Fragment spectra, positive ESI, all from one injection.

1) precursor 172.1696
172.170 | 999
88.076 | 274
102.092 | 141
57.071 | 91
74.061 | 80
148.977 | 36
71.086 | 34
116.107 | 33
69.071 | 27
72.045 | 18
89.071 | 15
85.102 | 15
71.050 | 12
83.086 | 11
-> Likely Decanamide, CCCCCCCCCC(N)=O (C10H21NO, [M+H]+). Likely class: Fatty Acyls. (p = 0.73). Elutes at 4.7 min.
Ranked candidates for C10H21NO [M+H]+: Decanamide, CCCCCCCCCC(N)=O: 73% | other: 27%
Peak assignments: 57.071: C4H9+ (piece *CCCC) | 69.071: C5H9+ | 71.050: C4H7O+ | 71.086: C5H11+ (piece *CCCCC) | 72.045: C3H6NO+ | 74.061: C3H8NO+ (loss of C7H14) | 83.086: C6H11+ (loss of C4H11NO) | 85.102: C6H13+ (piece *CCCCCC) | 88.076: C4H10NO+ (piece *CCCC(N)=O) | 102.092: C5H12NO+ (piece *CCCCC(N)=O) | 116.107: C6H14NO+ (piece *CCCCCC(N)=O) | 172.170: precursor

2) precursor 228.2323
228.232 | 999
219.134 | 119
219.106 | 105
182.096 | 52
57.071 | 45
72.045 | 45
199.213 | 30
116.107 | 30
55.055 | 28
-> Composition C14H30NO+; not identified further. This scan alone may not settle the call. Elutes at 5.0 min.

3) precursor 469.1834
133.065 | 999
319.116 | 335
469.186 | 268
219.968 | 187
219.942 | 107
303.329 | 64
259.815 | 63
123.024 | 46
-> Best ion formula, uncertain: C24H30NaO8+. (p = 0.78). Elutes at 4.8 min.
Peak assignments: 133.065: C9H9O+ | 319.116: C15H20NaO6+ | 469.186: precursor

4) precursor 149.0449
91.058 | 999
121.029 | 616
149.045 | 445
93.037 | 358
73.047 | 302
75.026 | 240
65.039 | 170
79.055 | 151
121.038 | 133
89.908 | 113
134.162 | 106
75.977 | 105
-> Fragments with one fitting formula: 79.055 C6H7+. Elutes at 5.0 min.

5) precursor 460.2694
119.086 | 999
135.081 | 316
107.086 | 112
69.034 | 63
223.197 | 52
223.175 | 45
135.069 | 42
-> Best ion formula, uncertain: C26H38NO6+. This scan alone may not settle the call. (p = 0.70). Elutes at 5.0 min.
Peak assignments: 69.034: C4H5O+ | 107.086: C8H11+ | 119.086: C9H11+ | 135.081: C9H11O+

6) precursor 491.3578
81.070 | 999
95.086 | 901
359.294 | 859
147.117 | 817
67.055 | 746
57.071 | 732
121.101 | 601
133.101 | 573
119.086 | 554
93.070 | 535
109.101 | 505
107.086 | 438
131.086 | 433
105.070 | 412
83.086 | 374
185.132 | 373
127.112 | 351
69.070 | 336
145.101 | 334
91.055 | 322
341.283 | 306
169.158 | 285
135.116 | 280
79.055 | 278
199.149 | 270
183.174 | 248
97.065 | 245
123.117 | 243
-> C26H51O8+; most likely C26H50O8 as [M+H]+. No structure assigned. Another ion of the same compound would help confirm this. (p = 0.77). Elutes at 4.7 min.
Peak assignments: 57.071: C4H9+ | 67.055: C5H7+ | 69.070: C5H9+ | 79.055: C6H7+ | 81.070: C6H9+ | 83.086: C6H11+ | 91.055: C7H7+ | 93.070: C7H9+ | 95.086: C7H11+ | 97.065: C6H9O+ | 105.070: C8H9+ | 107.086: C8H11+ | 109.101: C8H13+ | 119.086: C9H11+ | 121.101: C9H13+ | 123.117: C9H15+ | 127.112: C8H15O+ | 131.086: C10H11+ | 133.101: C10H13+ | 135.116: C10H15+ | 145.101: C11H13+ | 147.117: C11H15+ | 183.174: C12H23O+ | 185.132: C14H17+ | 199.149: C15H19+

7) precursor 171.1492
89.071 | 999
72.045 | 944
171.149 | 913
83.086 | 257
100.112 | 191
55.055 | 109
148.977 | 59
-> C9H19N2O+; most likely C9H18N2O as [M+H]+. No structure assigned. (p = 0.90). Elutes at 4.9 min.
Ranked candidates for C9H18N2O [M+H]+: 3-Cyclohexyl-1,1-dimethylurea, CN(C)C(=O)NC1CCCCC1: 28% | other: 72%
Peak assignments: 55.055: C4H7+ | 72.045: C3H6NO+ (loss of C6H13N) | 83.086: C6H11+ (loss of C3H8N2O) | 89.071: C3H9N2O+ (loss of C6H10) | 100.112: C6H14N+ (loss of C3H5NO) | 171.149: precursor

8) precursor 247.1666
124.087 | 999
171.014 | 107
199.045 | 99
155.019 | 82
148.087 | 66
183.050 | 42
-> Composition C12H19N6+; not identified further. This scan alone may not settle the call. (p = 0.96). Elutes at 4.9 min.
Peak assignments: 124.087: C6H10N3+ | 148.087: C8H10N3+ (loss of C4H9N3)

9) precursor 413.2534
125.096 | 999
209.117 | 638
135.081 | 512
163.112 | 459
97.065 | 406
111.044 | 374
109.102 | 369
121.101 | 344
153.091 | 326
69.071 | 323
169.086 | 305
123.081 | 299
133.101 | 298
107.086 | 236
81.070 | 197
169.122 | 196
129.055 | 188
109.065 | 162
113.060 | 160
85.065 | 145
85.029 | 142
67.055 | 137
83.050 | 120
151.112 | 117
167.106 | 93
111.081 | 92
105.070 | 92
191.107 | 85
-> C22H37O7+; most likely C22H36O7 as [M+H]+. No structure assigned. (p = 0.84). Elutes at 4.7 min.
Peak assignments: 67.055: C5H7+ | 69.071: C5H9+ | 81.070: C6H9+ | 83.050: C5H7O+ | 85.029: C4H5O2+ | 85.065: C5H9O+ | 97.065: C6H9O+ | 105.070: C8H9+ | 107.086: C8H11+ | 109.065: C7H9O+ | 109.102: C8H13+ | 111.044: C6H7O2+ | 111.081: C7H11O+ | 113.060: C6H9O2+ | 121.101: C9H13+ | 123.081: C8H11O+ | 125.096: C8H13O+ | 129.055: C6H9O3+ | 133.101: C10H13+ | 135.081: C9H11O+ | 151.112: C10H15O+ | 153.091: C9H13O2+ | 163.112: C11H15O+ | 167.106: C10H15O2+ | 169.086: C9H13O3+ | 169.122: C10H17O2+ | 191.107: C12H15O2+ | 209.117: C12H17O3+

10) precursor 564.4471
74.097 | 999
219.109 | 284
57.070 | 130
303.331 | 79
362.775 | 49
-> Fragments with one fitting formula: 74.097 C4H12N+, 57.070 C4H9+. Ranked ion formulas (unconfirmed): C30H62NO8+, score 0.46. Elutes at 4.7 min.

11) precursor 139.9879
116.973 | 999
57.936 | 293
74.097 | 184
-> Likely inorganic or metal-containing ion. This scan alone may not settle the call. (p = 0.78). Elutes at 4.9 min.

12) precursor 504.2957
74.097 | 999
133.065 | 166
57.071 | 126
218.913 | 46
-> Fragments with one fitting formula: 133.065 C9H9O+, 74.097 C4H12N+. Ranked ion formulas (unconfirmed): C28H42NO7+, score 0.35. Elutes at 4.9 min.

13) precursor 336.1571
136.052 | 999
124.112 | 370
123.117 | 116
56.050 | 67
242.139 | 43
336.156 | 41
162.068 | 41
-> Best ion formula, uncertain: C15H27ClNO5+. (p = 0.50). Elutes at 4.9 min.
Ranked candidates for C15H26ClNO5 [M+H]+: CC1(C)CC(OC(=O)CCC(=O)O)CC(C)(C)N1OCCCl (in silico): 15% | other: 85%
Peak assignments: 56.050: C3H6N+ | 123.117: C9H15+ | 124.112: C8H14N+ | 136.052: C5H11ClNO+ | 162.068: C7H13ClNO+ | 242.139: C12H20NO4+ (loss of C3H7ClO) | 336.156: precursor

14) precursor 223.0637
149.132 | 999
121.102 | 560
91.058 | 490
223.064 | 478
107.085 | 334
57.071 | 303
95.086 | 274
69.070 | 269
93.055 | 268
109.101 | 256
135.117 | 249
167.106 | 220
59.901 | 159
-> Fragments with one fitting formula: 107.085 C8H11+, 95.086 C7H11+, 93.055 C3H9O3+, 69.070 C5H9+, 57.071 C4H9+. Elutes at 5.0 min.

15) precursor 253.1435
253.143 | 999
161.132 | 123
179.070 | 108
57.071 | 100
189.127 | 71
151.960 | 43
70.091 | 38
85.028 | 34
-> Best ion formula, uncertain: C14H21O4+. (p = 0.71). Elutes at 4.8 min.
Ranked candidates for C14H20O4 [M+H]+: CC1(C)CCCC2=C1CC(C(=O)O)C(C(=O)O)C2: 11% | CC(C)=CC1C=C(C)C(C)C(C(=O)O)C1C(=O)O: 7% | 6-tert-butyl-3-(2,2-dimethylpropanoyl)-4-hydroxypyran-2-one, CC(C)(C)C(=O)c1c(O)cc(C(C)(C)C)oc1=O: 5% | other: 77%
Peak assignments: 57.071: C4H9+ | 85.028: C4H5O2+ | 161.132: C12H17+ (loss of C2H4O4) | 179.070: C10H11O3+ (loss of C4H10O) | 253.143: precursor

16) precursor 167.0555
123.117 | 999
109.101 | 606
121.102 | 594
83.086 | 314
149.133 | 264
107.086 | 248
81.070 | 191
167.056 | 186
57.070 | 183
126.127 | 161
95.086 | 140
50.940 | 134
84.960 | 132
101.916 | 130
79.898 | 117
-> Best ion formula, uncertain: C5H11O6+. Possibly formed in the source. Some main peaks are unassigned, so the spectrum may be mixed. Elutes at 4.9 min.

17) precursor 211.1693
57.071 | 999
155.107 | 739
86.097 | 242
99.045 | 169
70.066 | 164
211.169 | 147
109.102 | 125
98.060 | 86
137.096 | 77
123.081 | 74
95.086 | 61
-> Neutral losses: C4H8 to 155.107. Fragments with one fitting formula: 155.107 C9H15O2+, 137.096 C9H13O+, 123.081 C8H11O+, 109.102 C8H13+, 99.045 C5H7O2+, 95.086 C7H11+. Elutes at 4.7 min.

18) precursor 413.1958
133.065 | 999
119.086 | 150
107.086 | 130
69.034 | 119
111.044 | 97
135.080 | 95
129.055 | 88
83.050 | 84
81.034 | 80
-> Best ion formula, uncertain: C24H29O6+. (p = 0.66). Elutes at 4.9 min.
Peak assignments: 69.034: C4H5O+ | 81.034: C5H5O+ | 83.050: C5H7O+ | 107.086: C8H11+ | 111.044: C6H7O2+ | 119.086: C9H11+ | 129.055: C6H9O3+ | 133.065: C9H9O+ | 135.080: C9H11O+

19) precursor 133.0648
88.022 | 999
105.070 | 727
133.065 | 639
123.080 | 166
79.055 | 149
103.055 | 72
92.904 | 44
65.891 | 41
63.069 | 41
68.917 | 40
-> Best ion formula, uncertain: C9H9O+. Possibly formed in the source. Elutes at 4.7 min.

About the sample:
Organisms in the study include: Botrytis cinerea, Bacillus subtilis
Instrument: Q Exactive HF
Preparation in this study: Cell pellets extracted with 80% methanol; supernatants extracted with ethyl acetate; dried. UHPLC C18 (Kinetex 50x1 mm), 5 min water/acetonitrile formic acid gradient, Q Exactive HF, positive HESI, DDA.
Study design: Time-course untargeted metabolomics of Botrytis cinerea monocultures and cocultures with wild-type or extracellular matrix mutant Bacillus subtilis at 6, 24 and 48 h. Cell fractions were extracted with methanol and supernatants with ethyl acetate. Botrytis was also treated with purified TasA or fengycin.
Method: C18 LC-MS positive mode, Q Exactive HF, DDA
Study: Botrytis-Bacillus - Interaction
Keywords: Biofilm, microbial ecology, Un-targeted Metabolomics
